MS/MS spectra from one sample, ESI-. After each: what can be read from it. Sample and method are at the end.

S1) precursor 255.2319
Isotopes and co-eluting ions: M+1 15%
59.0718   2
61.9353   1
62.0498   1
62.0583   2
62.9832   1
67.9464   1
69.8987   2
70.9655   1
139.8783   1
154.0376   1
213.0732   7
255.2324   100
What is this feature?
Tentative composition C16H31O2-. RT = 0.1 min

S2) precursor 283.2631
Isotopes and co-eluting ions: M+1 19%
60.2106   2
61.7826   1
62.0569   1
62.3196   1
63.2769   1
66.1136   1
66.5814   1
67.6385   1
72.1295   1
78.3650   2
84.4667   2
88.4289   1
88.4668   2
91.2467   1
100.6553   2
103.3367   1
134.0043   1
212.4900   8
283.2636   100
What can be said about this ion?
Tentative composition C18H35O2-. This scan alone may not settle the call. RT = 0.1 min

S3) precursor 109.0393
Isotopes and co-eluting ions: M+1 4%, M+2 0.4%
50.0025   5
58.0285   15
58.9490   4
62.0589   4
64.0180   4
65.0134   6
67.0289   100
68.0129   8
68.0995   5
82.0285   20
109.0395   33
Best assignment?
Precursor loses HCN to 82.0285, C2H2O to 67.0289. No confident formula. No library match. RT = 0.4 min

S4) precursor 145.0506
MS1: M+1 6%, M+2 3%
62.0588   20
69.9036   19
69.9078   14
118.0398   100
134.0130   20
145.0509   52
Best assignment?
Tentative composition C6H9O4-. This scan alone may not settle the call. Much of the strong signal is not assigned to this ion. RT = 0.5 min

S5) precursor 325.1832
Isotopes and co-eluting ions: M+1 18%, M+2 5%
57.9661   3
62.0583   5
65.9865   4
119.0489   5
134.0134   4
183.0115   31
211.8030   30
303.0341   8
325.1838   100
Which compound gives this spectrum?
Tentative composition C18H29O3S-. RT = 0.6 min

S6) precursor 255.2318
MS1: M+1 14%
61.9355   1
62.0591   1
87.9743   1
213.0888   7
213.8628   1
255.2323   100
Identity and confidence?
Tentative composition C16H31O2-. RT = 1.4 min

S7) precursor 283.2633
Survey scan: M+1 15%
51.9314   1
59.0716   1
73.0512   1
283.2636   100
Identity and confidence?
Ion formula C18H35O2-; adduct and structure open. RT = 1.4 min

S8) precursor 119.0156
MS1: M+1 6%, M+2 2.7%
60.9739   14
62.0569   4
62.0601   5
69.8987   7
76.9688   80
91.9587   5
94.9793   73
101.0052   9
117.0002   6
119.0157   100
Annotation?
Likely inorganic or metal-containing ion. RT = 1.4 min

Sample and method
Mass spectrometer: Thermo Q Exactive Orbitrap
Run type: blank
Study: Exogenous L-serine supply protects against retinopathy of prematurity in a murine model
Accession: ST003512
